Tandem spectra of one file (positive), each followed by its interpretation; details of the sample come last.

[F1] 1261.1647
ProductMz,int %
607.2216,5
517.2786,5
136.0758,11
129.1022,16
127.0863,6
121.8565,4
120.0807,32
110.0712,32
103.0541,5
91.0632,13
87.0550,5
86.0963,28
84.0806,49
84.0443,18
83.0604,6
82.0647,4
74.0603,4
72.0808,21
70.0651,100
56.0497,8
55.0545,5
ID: Fragments with one fitting formula: 136.0758 C8H10NO+, 129.1022 C6H13N2O+, 127.0863 C6H11N2O+, 120.0807 C8H10N+, 110.0712 C5H8N3+, 103.0541 C8H7+, 86.0963 C5H12N+, 84.0806 C5H10N+, 84.0443 C4H6NO+, 83.0604 C4H7N2+, 72.0808 C4H10N+, 70.0651 C4H8N+, 56.0497 C3H6N+, 55.0545 C4H7+. Possible markers: 120.0807 (phenylalanine immonium), 110.0712 (histidine immonium), 86.0963 (leucine or isoleucine immonium). RT = 4.9 min

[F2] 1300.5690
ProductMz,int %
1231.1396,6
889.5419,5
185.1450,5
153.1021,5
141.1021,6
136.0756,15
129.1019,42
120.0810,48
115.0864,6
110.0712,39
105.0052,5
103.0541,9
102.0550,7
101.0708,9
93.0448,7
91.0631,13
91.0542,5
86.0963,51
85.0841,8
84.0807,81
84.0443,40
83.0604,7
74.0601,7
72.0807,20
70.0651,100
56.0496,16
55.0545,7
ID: Fragments with one fitting formula: 153.1021 C8H13N2O+, 141.1021 C7H13N2O+, 136.0756 C8H10NO+, 129.1019 C6H13N2O+, 120.0810 C8H10N+, 115.0864 C5H11N2O+, 110.0712 C5H8N3+, 103.0541 C8H7+, 102.0550 C4H8NO2+, 101.0708 C4H9N2O+, 93.0448 C5H5N2+, 91.0542 C7H7+, 86.0963 C5H12N+, 84.0807 C5H10N+, 84.0443 C4H6NO+, 83.0604 C4H7N2+, 74.0601 C3H8NO+, 72.0807 C4H10N+, 70.0651 C4H8N+, 56.0496 C3H6N+, 55.0545 C4H7+. Possible markers: 136.0756 (tyrosine immonium), 120.0810 (phenylalanine immonium), 110.0712 (histidine immonium). RT = 4.9 min

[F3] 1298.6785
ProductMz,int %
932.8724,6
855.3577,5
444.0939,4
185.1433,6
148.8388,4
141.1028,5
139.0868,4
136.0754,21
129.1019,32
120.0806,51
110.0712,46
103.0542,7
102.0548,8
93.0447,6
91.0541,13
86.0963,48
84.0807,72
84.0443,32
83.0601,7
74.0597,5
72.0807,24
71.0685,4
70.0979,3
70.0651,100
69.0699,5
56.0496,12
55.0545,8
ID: Fragments with one fitting formula: 136.0754 C8H10NO+, 129.1019 C6H13N2O+, 120.0806 C8H10N+, 110.0712 C5H8N3+, 103.0542 C8H7+, 102.0548 C4H8NO2+, 93.0447 C5H5N2+, 91.0541 C7H7+, 86.0963 C5H12N+, 84.0807 C5H10N+, 84.0443 C4H6NO+, 83.0601 C4H7N2+, 74.0597 C3H8NO+, 72.0807 C4H10N+, 70.0651 C4H8N+, 69.0699 C5H9+, 56.0496 C3H6N+, 55.0545 C4H7+. Possible markers: 136.0754 (tyrosine immonium), 120.0806 (phenylalanine immonium), 110.0712 (histidine immonium). RT = 5.0 min

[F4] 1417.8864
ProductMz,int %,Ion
1239.1387,9,
451.4984,7,C30H63N2+
362.6807,6,
211.0795,6,
136.0889,5,
136.0758,20,C8H10NO+
129.1021,37,C6H13N2O+
129.0939,7,
120.0806,41,C8H10N+
110.0712,44,C5H8N3+
103.0540,6,C8H7+
102.0551,5,C4H8NO2+
96.0633,5,
90.9055,7,
86.0963,44,C5H12N+
84.0806,76,C5H10N+
84.0442,22,C4H6NO+
83.0601,9,C4H7N2+
72.0808,22,C4H10N+
70.0651,100,C4H8N+
70.0287,6,C3H4NO+
58.9914,5,
56.0497,15,C3H6N+
55.0544,8,C4H7+
52.9549,5,
ID: Tentative composition C72H117N14O15+. This ion alone may not settle the call. RT = 5.0 min

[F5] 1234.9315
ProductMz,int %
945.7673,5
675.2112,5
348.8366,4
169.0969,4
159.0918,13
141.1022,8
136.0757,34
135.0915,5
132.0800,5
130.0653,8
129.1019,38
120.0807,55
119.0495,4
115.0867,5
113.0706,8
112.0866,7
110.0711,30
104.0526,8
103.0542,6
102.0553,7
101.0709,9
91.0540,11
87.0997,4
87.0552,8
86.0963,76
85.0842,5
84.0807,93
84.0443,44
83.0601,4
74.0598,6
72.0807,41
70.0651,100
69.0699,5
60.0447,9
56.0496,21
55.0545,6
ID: Fragments with one fitting formula: 159.0918 C10H11N2+, 141.1022 C7H13N2O+, 136.0757 C8H10NO+, 130.0653 C9H8N+, 129.1019 C6H13N2O+, 120.0807 C8H10N+, 113.0706 C5H9N2O+, 112.0866 C5H10N3+, 110.0711 C5H8N3+, 103.0542 C8H7+, 102.0553 C4H8NO2+, 101.0709 C4H9N2O+, 91.0540 C7H7+, 87.0552 C3H7N2O+, 86.0963 C5H12N+, 84.0807 C5H10N+, 84.0443 C4H6NO+, 74.0598 C3H8NO+, 72.0807 C4H10N+, 70.0651 C4H8N+, 69.0699 C5H9+, 60.0447 C2H6NO+, 56.0496 C3H6N+, 55.0545 C4H7+. Possible markers: 136.0757 (tyrosine immonium), 120.0807 (phenylalanine immonium), 110.0711 (histidine immonium). RT = 5.0 min

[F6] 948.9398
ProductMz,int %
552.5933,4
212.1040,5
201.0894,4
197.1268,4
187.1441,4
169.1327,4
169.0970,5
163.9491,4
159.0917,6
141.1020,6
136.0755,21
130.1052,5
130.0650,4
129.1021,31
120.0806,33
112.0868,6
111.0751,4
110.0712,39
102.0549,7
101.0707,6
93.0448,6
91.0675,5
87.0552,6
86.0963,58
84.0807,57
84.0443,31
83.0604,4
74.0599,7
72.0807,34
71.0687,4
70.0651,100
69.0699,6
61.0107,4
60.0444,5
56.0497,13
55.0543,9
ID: Fragments with one fitting formula: 169.0970 C8H13N2O2+, 159.0917 C10H11N2+, 141.1020 C7H13N2O+, 136.0755 C8H10NO+, 129.1021 C6H13N2O+, 120.0806 C8H10N+, 112.0868 C5H10N3+, 110.0712 C5H8N3+, 102.0549 C4H8NO2+, 101.0707 C4H9N2O+, 93.0448 C5H5N2+, 87.0552 C3H7N2O+, 86.0963 C5H12N+, 84.0807 C5H10N+, 84.0443 C4H6NO+, 74.0599 C3H8NO+, 72.0807 C4H10N+, 70.0651 C4H8N+, 69.0699 C5H9+, 60.0444 C2H6NO+, 56.0497 C3H6N+, 55.0543 C4H7+. Possible markers: 136.0755 (tyrosine immonium), 120.0806 (phenylalanine immonium), 110.0712 (histidine immonium). RT = 5.0 min

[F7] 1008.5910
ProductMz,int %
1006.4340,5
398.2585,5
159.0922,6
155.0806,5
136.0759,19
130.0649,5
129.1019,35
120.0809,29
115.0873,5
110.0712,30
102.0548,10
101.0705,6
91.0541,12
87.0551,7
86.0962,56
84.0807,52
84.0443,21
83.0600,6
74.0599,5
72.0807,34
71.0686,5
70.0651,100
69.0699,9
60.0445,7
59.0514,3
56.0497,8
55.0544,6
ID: Fragments with one fitting formula: 136.0759 C8H10NO+, 129.1019 C6H13N2O+, 120.0809 C8H10N+, 110.0712 C5H8N3+, 102.0548 C4H8NO2+, 101.0705 C4H9N2O+, 91.0541 C7H7+, 87.0551 C3H7N2O+, 86.0962 C5H12N+, 84.0807 C5H10N+, 84.0443 C4H6NO+, 83.0600 C4H7N2+, 72.0807 C4H10N+, 70.0651 C4H8N+, 69.0699 C5H9+, 60.0445 C2H6NO+, 56.0497 C3H6N+, 55.0544 C4H7+. Possible markers: 136.0759 (tyrosine immonium), 120.0809 (phenylalanine immonium), 110.0712 (histidine immonium). RT = 5.0 min

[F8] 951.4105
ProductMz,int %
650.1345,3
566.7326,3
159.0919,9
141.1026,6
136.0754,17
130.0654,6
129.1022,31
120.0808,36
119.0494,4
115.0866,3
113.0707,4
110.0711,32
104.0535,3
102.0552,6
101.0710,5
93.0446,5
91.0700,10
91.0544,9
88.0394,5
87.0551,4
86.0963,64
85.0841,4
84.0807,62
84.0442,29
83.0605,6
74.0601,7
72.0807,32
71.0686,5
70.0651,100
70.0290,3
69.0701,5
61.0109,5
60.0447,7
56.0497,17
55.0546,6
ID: Fragments with one fitting formula: 159.0919 C10H11N2+, 141.1026 C7H13N2O+, 136.0754 C8H10NO+, 130.0654 C9H8N+, 129.1022 C6H13N2O+, 120.0808 C8H10N+, 110.0711 C5H8N3+, 102.0552 C4H8NO2+, 91.0544 C7H7+, 86.0963 C5H12N+, 84.0807 C5H10N+, 84.0442 C4H6NO+, 83.0605 C4H7N2+, 74.0601 C3H8NO+, 72.0807 C4H10N+, 70.0651 C4H8N+, 69.0701 C5H9+, 60.0447 C2H6NO+, 56.0497 C3H6N+, 55.0546 C4H7+. Possible markers: 136.0754 (tyrosine immonium), 120.0808 (phenylalanine immonium), 110.0711 (histidine immonium). RT = 5.0 min

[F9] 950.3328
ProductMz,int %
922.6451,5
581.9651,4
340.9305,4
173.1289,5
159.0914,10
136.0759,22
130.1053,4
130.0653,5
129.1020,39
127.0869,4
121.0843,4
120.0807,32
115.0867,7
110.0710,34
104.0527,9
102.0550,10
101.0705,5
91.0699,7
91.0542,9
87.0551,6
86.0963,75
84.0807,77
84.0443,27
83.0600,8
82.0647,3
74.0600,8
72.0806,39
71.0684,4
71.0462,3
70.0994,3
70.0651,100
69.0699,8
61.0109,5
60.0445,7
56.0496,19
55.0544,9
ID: Fragments with one fitting formula: 159.0914 C10H11N2+, 136.0759 C8H10NO+, 129.1020 C6H13N2O+, 120.0807 C8H10N+, 115.0867 C5H11N2O+, 110.0710 C5H8N3+, 102.0550 C4H8NO2+, 101.0705 C4H9N2O+, 91.0542 C7H7+, 87.0551 C3H7N2O+, 86.0963 C5H12N+, 84.0807 C5H10N+, 84.0443 C4H6NO+, 83.0600 C4H7N2+, 74.0600 C3H8NO+, 72.0806 C4H10N+, 70.0651 C4H8N+, 69.0699 C5H9+, 60.0445 C2H6NO+, 56.0496 C3H6N+, 55.0544 C4H7+. Possible markers: 136.0759 (tyrosine immonium), 120.0807 (phenylalanine immonium), 110.0710 (histidine immonium). RT = 5.0 min

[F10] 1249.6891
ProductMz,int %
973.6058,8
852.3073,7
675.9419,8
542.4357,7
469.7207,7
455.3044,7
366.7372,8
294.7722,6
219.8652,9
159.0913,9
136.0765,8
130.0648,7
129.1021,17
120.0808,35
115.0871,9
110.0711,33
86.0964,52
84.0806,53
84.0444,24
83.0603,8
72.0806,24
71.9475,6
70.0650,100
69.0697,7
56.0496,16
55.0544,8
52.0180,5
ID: Fragments with one fitting formula: 159.0913 C10H11N2+, 130.0648 C9H8N+, 129.1021 C6H13N2O+, 120.0808 C8H10N+, 115.0871 C5H11N2O+, 110.0711 C5H8N3+, 86.0964 C5H12N+, 84.0806 C5H10N+, 84.0444 C4H6NO+, 83.0603 C4H7N2+, 72.0806 C4H10N+, 70.0650 C4H8N+, 69.0697 C5H9+, 56.0496 C3H6N+, 55.0544 C4H7+, 52.0180 C3H2N+. Possible markers: 120.0808 (phenylalanine immonium), 110.0711 (histidine immonium), 86.0964 (leucine or isoleucine immonium). RT = 5.0 min

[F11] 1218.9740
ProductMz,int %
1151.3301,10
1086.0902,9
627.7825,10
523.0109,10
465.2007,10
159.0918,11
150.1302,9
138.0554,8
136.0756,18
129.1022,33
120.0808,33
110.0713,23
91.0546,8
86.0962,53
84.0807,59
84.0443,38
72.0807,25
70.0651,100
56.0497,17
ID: Fragments with one fitting formula: 159.0918 C10H11N2+, 138.0554 C7H8NO2+, 136.0756 C8H10NO+, 129.1022 C6H13N2O+, 120.0808 C8H10N+, 110.0713 C5H8N3+, 91.0546 C7H7+, 86.0962 C5H12N+, 84.0807 C5H10N+, 84.0443 C4H6NO+, 72.0807 C4H10N+, 70.0651 C4H8N+, 56.0497 C3H6N+. Possible markers: 136.0756 (tyrosine immonium), 120.0808 (phenylalanine immonium), 110.0713 (histidine immonium). RT = 5.0 min

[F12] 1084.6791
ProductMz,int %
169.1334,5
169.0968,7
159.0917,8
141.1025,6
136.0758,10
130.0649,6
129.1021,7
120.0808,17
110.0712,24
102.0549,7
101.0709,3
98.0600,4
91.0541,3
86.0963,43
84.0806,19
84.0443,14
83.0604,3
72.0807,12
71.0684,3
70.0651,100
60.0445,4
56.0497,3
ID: Fragments with one fitting formula: 159.0917 C10H11N2+, 141.1025 C7H13N2O+, 136.0758 C8H10NO+, 130.0649 C9H8N+, 129.1021 C6H13N2O+, 120.0808 C8H10N+, 110.0712 C5H8N3+, 102.0549 C4H8NO2+, 86.0963 C5H12N+, 84.0806 C5H10N+, 84.0443 C4H6NO+, 72.0807 C4H10N+, 70.0651 C4H8N+. Possible markers: 120.0808 (phenylalanine immonium), 110.0712 (histidine immonium), 86.0963 (leucine or isoleucine immonium). RT = 5.0 min

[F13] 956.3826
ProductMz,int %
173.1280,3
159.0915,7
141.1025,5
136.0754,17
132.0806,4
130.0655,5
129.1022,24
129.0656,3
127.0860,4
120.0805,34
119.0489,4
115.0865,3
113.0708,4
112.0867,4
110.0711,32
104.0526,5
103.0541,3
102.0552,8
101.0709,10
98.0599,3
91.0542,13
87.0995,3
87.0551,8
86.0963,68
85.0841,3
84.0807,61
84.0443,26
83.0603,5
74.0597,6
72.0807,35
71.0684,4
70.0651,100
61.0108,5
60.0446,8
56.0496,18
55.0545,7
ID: Fragments with one fitting formula: 159.0915 C10H11N2+, 136.0754 C8H10NO+, 130.0655 C9H8N+, 129.1022 C6H13N2O+, 120.0805 C8H10N+, 110.0711 C5H8N3+, 102.0552 C4H8NO2+, 101.0709 C4H9N2O+, 91.0542 C7H7+, 87.0551 C3H7N2O+, 86.0963 C5H12N+, 84.0807 C5H10N+, 84.0443 C4H6NO+, 83.0603 C4H7N2+, 74.0597 C3H8NO+, 72.0807 C4H10N+, 70.0651 C4H8N+, 60.0446 C2H6NO+, 56.0496 C3H6N+, 55.0545 C4H7+. Possible markers: 136.0754 (tyrosine immonium), 120.0805 (phenylalanine immonium), 110.0711 (histidine immonium). RT = 5.1 min

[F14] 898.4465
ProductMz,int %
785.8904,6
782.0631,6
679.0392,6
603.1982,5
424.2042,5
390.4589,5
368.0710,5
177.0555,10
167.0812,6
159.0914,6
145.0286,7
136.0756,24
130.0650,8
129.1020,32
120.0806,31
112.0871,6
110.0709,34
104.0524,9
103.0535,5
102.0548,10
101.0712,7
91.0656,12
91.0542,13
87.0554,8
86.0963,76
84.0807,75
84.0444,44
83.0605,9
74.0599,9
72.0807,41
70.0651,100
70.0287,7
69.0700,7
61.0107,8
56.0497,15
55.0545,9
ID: Fragments with one fitting formula: 167.0812 C8H11N2O2+, 159.0914 C10H11N2+, 136.0756 C8H10NO+, 130.0650 C9H8N+, 129.1020 C6H13N2O+, 120.0806 C8H10N+, 110.0709 C5H8N3+, 103.0535 C8H7+, 102.0548 C4H8NO2+, 101.0712 C4H9N2O+, 91.0542 C7H7+, 87.0554 C3H7N2O+, 86.0963 C5H12N+, 84.0807 C5H10N+, 84.0444 C4H6NO+, 83.0605 C4H7N2+, 74.0599 C3H8NO+, 72.0807 C4H10N+, 70.0651 C4H8N+, 70.0287 C3H4NO+, 69.0700 C5H9+, 56.0497 C3H6N+, 55.0545 C4H7+. Possible markers: 136.0756 (tyrosine immonium), 120.0806 (phenylalanine immonium), 110.0709 (histidine immonium). RT = 5.1 min

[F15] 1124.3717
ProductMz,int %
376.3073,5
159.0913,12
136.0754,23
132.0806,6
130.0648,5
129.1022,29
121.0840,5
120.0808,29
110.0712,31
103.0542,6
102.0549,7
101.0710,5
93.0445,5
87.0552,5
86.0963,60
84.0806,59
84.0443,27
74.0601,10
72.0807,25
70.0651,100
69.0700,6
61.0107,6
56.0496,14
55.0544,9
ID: Fragments with one fitting formula: 159.0913 C10H11N2+, 136.0754 C8H10NO+, 132.0806 C9H10N+, 129.1022 C6H13N2O+, 120.0808 C8H10N+, 110.0712 C5H8N3+, 103.0542 C8H7+, 102.0549 C4H8NO2+, 101.0710 C4H9N2O+, 87.0552 C3H7N2O+, 86.0963 C5H12N+, 84.0806 C5H10N+, 84.0443 C4H6NO+, 74.0601 C3H8NO+, 72.0807 C4H10N+, 70.0651 C4H8N+, 69.0700 C5H9+, 56.0496 C3H6N+, 55.0544 C4H7+. Possible markers: 136.0754 (tyrosine immonium), 120.0808 (phenylalanine immonium), 110.0712 (histidine immonium). RT = 5.1 min

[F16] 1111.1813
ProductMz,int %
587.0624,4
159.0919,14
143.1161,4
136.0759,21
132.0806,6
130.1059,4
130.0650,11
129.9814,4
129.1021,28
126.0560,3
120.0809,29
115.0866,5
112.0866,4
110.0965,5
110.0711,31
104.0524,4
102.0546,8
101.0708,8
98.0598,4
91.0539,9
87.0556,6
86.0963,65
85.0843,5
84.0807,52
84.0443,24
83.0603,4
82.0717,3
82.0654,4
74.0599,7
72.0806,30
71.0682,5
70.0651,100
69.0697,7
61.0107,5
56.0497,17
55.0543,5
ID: Fragments with one fitting formula: 159.0919 C10H11N2+, 136.0759 C8H10NO+, 132.0806 C9H10N+, 130.0650 C9H8N+, 129.1021 C6H13N2O+, 120.0809 C8H10N+, 110.0711 C5H8N3+, 102.0546 C4H8NO2+, 101.0708 C4H9N2O+, 91.0539 C7H7+, 87.0556 C3H7N2O+, 86.0963 C5H12N+, 84.0807 C5H10N+, 84.0443 C4H6NO+, 74.0599 C3H8NO+, 72.0806 C4H10N+, 70.0651 C4H8N+, 69.0697 C5H9+, 56.0497 C3H6N+, 55.0543 C4H7+. Possible markers: 136.0759 (tyrosine immonium), 120.0809 (phenylalanine immonium), 110.0711 (histidine immonium). RT = 5.1 min

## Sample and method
Organism or sample type: Mus musculus
Acquired on: Q Exactive
Preparation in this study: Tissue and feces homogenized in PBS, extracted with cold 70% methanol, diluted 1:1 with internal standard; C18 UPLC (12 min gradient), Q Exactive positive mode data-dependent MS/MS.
Extract: 70% methanol
Material: cecum
Dataset: BAAT knockout mouse metabolome
